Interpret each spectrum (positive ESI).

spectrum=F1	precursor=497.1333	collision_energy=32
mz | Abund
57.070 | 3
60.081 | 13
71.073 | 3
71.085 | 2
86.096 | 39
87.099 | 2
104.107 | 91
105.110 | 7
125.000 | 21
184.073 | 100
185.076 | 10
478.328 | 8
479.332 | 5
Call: Fragments with one fitting formula: 104.107 C5H14NO+, 86.096 C5H12N+, 60.081 C3H10N+. Formula: undetermined. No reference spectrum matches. The spectrum may be mixed. It comes off at 317 s.

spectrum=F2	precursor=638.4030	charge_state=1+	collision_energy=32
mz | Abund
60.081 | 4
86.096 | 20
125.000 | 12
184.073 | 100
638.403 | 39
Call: A weak lead: PC 23:1;O2, C31H60NO10P, [M+H]+. It comes off at 326 s.
Fragment ions: 60.081 = C3H10N+; 86.096 = C5H12N+; 125.000 = C2H6O4P+; 184.073 = C5H15NO4P+; 638.403 = C31H61NO10P+ precursor

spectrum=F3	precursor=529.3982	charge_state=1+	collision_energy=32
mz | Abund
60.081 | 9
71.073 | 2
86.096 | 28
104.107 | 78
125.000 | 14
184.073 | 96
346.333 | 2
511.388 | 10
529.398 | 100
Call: Precursor loses H2O to 511.388. Ranked ion formulas (unconfirmed): C25H58N2O7P+ 0.53. If C25H58N2O7P+: fragments: 511.388 C25H56N2O6P+, 184.073 C5H15NO4P+, 125.000 C2H6O4P+, 104.107 C5H14NO+, 86.096 C5H12N+, 60.081 C3H10N+. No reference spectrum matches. It comes off at 322 s.

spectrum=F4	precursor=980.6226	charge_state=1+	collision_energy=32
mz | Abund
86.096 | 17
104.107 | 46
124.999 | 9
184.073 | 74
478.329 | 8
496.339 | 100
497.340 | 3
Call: Fragments with one fitting formula: 104.107 C5H14NO+, 86.096 C5H12N+. Formula: undetermined. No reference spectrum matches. It comes off at 321 s.

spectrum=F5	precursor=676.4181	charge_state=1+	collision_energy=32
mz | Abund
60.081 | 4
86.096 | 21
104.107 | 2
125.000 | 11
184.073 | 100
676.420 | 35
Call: A weak lead: PC 26:3;O2, C34H62NO10P, [M+H]+. It comes off at 327 s.
Fragment ions: 60.081 = C3H10N+; 86.096 = C5H12N+; 125.000 = C2H6O4P+; 184.073 = C5H15NO4P+; 676.420 = C34H63NO10P+ precursor

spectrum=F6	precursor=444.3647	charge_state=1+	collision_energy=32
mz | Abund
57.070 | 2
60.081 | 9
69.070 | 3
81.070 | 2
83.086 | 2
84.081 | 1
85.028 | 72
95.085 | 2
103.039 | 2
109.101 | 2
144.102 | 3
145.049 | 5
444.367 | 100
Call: Fragments with one fitting formula: 85.028 C4H5O2+, 60.081 C3H10N+. Formula: undetermined. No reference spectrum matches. It comes off at 317 s.

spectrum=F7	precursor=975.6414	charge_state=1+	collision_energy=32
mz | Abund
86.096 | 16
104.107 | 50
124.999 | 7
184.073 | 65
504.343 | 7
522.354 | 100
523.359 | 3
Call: Fragments with one fitting formula: 104.107 C5H14NO+, 86.096 C5H12N+. Formula: undetermined. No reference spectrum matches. It comes off at 323 s.

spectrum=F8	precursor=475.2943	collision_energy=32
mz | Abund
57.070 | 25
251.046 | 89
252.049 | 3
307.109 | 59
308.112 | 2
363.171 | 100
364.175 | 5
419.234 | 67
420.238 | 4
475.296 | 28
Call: Tentatively bis(2,4-ditert-butylphenyl) hydrogen phosphate, CC(C)(C)c1ccc(OP(=O)(O)Oc2ccc(C(C)(C)C)cc2C(C)(C)C)c(C(C)(C)C)c1 (C28H43O4P, [M+H]+). It comes off at 316 s.
Fragment ions: 57.070 = C4H9+; 251.046 = C12H12O4P+; 307.109 = C16H20O4P+; 363.171 = C20H28O4P+; 419.234 = C24H36O4P+; 475.296 = C28H44O4P+ precursor
Ranked candidates for C28H43O4P [M+H]+: bis(2,4-ditert-butylphenyl) hydrogen phosphate, CC(C)(C)c1ccc(OP(=O)(O)Oc2ccc(C(C)(C)C)cc2C(C)(C)C)c(C(C)(C)C)c1 0.58; other 0.42

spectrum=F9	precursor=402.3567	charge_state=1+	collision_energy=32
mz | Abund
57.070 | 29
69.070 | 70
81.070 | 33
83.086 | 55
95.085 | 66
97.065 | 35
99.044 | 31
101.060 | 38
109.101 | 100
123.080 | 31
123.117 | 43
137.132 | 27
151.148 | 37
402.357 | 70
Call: Tentative composition C23H48NO4+. Another ion of the same compound would help confirm this. It comes off at 318 s.
Fragment ions: 57.070 = C4H9+; 69.070 = C5H9+; 81.070 = C6H9+; 83.086 = C6H11+; 95.085 = C7H11+; 97.065 = C6H9O+; 99.044 = C5H7O2+; 101.060 = C5H9O2+; 109.101 = C8H13+; 137.132 = C10H17+; 151.148 = C11H19+; 402.357 = C23H48NO4+ precursor

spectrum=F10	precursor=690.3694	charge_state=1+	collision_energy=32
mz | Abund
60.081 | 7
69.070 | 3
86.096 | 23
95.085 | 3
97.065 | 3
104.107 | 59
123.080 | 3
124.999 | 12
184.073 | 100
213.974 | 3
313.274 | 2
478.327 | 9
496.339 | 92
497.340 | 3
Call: Fragments with one fitting formula: 104.107 C5H14NO+, 86.096 C5H12N+, 60.081 C3H10N+. Ranked ion formulas (unconfirmed): C33H56NO14+ 0.32. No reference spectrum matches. It comes off at 318 s.

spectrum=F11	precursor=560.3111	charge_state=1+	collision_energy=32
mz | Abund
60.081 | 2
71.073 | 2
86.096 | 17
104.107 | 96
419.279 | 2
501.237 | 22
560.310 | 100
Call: Likely the lipid LPC 18:1 (C26H52NO7P, [M+K]+). It comes off at 326 s.
Fragment ions: 86.096 = C5H12N+; 104.107 = C5H14NO+; 501.237 = C23H43KO7P+; 560.310 = C26H52KNO7P+ precursor

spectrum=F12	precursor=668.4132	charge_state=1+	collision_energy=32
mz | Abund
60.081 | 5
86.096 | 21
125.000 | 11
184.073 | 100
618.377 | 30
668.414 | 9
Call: Fragments with one fitting formula: 86.096 C5H12N+. Ranked ion formulas (unconfirmed): C32H63NO11P+ 0.42; C37H59NNaO8+ 0.29. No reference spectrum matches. It comes off at 319 s.

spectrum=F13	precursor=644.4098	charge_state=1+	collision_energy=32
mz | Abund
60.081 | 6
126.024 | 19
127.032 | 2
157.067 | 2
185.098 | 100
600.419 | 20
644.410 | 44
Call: Precursor loses CO2 to 600.419. Fragments with one fitting formula: 60.081 C3H10N+. Formula: undetermined. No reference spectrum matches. It comes off at 325 s.

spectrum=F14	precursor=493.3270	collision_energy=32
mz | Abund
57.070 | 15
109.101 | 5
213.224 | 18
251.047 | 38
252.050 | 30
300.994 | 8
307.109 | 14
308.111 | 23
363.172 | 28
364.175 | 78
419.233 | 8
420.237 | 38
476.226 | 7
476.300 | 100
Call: The ion is C28H47NO4P+. The selected precursor is its M+1 isotope peak. The spectrum may be mixed. It comes off at 317 s.

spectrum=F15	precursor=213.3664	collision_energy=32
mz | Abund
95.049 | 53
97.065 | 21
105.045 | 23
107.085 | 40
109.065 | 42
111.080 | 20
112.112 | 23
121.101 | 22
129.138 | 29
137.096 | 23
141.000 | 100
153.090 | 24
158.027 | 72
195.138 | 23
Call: Formula: undetermined. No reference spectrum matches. It comes off at 317 s.

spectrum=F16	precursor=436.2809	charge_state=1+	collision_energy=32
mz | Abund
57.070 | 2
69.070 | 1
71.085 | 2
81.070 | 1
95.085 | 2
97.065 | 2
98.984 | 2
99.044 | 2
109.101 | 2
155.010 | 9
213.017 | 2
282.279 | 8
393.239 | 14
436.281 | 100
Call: Likely the lipid LPE 16:0 (C21H44NO7P, [M+H-H2O]+). It comes off at 324 s.
Fragment ions: 57.070 = C4H9+; 69.070 = C5H9+; 71.085 = C5H11+; 81.070 = C6H9+; 95.085 = C7H11+; 97.065 = C6H9O+; 98.984 = H4O4P+; 99.044 = C5H7O2+; 109.101 = C8H13+; 155.010 = C3H8O5P+; 282.279 = C18H36NO+; 393.239 = C19H38O6P+; 436.281 = C21H43NO6P+ precursor

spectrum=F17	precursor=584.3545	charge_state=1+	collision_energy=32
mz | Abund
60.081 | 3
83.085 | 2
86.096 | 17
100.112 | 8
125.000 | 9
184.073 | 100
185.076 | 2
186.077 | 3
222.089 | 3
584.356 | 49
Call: Fragments with one fitting formula: 100.112 C6H14N+, 86.096 C5H12N+. Formula: undetermined. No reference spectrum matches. It comes off at 321 s.

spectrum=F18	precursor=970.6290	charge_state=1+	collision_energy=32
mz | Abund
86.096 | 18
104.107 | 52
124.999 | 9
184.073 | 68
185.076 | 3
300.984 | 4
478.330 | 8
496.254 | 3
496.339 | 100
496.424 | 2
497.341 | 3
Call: Fragments with one fitting formula: 104.107 C5H14NO+, 86.096 C5H12N+. Formula: undetermined. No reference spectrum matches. It comes off at 317 s.

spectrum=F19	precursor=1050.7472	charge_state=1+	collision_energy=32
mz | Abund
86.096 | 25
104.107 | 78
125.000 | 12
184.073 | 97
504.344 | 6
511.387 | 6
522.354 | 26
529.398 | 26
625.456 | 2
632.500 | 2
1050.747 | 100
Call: Fragments with one fitting formula: 104.107 C5H14NO+, 86.096 C5H12N+. Formula: undetermined. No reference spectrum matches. It comes off at 325 s.

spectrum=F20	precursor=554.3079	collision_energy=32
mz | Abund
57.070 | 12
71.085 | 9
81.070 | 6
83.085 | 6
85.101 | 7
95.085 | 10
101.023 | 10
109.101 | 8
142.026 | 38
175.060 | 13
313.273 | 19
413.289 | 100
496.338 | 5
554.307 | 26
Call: Likely the lipid PE 20:1;O2 (C25H48NO10P, [M+H]+). It comes off at 319 s.
Fragment ions: 57.070 = C4H9+; 71.085 = C5H11+; 81.070 = C6H9+; 83.085 = C6H11+; 85.101 = C6H13+; 95.085 = C7H11+; 101.023 = C4H5O3+; 109.101 = C8H13+; 142.026 = C2H9NO4P+; 175.060 = C7H11O5+; 313.273 = C19H37O3+; 413.289 = C23H41O6+; 554.307 = C25H49NO10P+ precursor

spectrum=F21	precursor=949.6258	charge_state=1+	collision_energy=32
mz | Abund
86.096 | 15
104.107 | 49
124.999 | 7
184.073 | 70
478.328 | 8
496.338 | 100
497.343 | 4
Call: Fragments with one fitting formula: 104.107 C5H14NO+, 86.096 C5H12N+. Formula: undetermined. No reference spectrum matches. It comes off at 322 s.

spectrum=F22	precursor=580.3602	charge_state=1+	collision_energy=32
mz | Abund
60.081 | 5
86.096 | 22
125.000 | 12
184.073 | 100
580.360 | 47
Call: Ion C28H55NO9P+, likely [M+H]+ of C28H54NO9P; structure open. Class: Glycerophospholipids. It comes off at 320 s.
Fragment ions: 60.081 = C3H10N+; 86.096 = C5H12N+; 125.000 = C2H6O4P+; 184.073 = C5H15NO4P+; 580.360 = C28H55NO9P+ precursor

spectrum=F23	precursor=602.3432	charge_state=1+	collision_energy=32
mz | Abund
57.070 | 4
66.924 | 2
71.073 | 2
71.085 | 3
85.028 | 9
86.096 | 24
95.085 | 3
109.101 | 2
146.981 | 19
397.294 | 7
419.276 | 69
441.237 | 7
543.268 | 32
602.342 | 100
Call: A weak lead: PC 20:1;O, C28H54NO9P, [M+Na]+. It comes off at 319 s.
Fragment ions: 57.070 = C4H9+; 71.085 = C5H11+; 85.028 = C4H5O2+; 86.096 = C5H12N+; 95.085 = C7H11+; 146.981 = C2H5NaO4P+; 441.237 = C21H39NaO6P+; 543.268 = C25H45NaO9P+; 602.342 = C28H54NNaO9P+ precursor

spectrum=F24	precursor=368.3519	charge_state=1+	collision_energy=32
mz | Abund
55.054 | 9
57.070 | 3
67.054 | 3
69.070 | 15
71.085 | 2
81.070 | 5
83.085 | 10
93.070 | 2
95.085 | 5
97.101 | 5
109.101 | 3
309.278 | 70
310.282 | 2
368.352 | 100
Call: A weak lead: FA 18:1 ester of choline, C23H46NO2, [M]+. It comes off at 322 s.
Fragment ions: 55.054 = C4H7+; 67.054 = C5H7+; 69.070 = C5H9+; 81.070 = C6H9+; 83.085 = C6H11+; 95.085 = C7H11+; 97.101 = C7H13+; 109.101 = C8H13+; 309.278 = C20H37O2+; 368.352 = C23H46NO2+ precursor

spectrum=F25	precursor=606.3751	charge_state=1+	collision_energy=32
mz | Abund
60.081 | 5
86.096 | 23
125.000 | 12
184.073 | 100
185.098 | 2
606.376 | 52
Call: A weak lead: PC 22:2;O, C30H56NO9P, [M+H]+. It comes off at 326 s.
Fragment ions: 60.081 = C3H10N+; 86.096 = C5H12N+; 125.000 = C2H6O4P+; 184.073 = C5H15NO4P+; 606.376 = C30H57NO9P+ precursor

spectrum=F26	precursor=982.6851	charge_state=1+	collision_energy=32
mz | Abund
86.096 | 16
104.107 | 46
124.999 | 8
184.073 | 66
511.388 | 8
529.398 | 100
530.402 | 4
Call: Fragments with one fitting formula: 104.107 C5H14NO+, 86.096 C5H12N+. Formula: undetermined. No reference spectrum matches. It comes off at 324 s.

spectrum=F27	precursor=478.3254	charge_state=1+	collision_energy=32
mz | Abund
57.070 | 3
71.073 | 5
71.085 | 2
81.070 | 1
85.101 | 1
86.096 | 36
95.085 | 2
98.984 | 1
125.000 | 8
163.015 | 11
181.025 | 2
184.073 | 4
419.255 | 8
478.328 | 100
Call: Fragments with one fitting formula: 86.096 C5H12N+, 71.085 C5H11+, 57.070 C4H9+. Formula: undetermined. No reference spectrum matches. It comes off at 317 s.

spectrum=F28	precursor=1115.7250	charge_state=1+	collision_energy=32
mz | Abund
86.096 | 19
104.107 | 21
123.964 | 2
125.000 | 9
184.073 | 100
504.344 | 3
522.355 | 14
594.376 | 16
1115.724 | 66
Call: Fragments with one fitting formula: 104.107 C5H14NO+, 86.096 C5H12N+. Formula: undetermined. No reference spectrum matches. It comes off at 327 s.

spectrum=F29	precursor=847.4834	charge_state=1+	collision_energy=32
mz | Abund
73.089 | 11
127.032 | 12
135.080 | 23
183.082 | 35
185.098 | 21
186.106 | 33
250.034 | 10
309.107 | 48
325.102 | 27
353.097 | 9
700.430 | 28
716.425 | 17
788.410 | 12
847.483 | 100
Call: Precursor loses C3H9N to 788.410. Formula: undetermined. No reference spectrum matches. It comes off at 322 s.

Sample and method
Sample origin: Mus musculus
Instrument: Thermo Q Exactive HF hybrid Orbitrap
Material: liver
Medium: standard chow diet
Project: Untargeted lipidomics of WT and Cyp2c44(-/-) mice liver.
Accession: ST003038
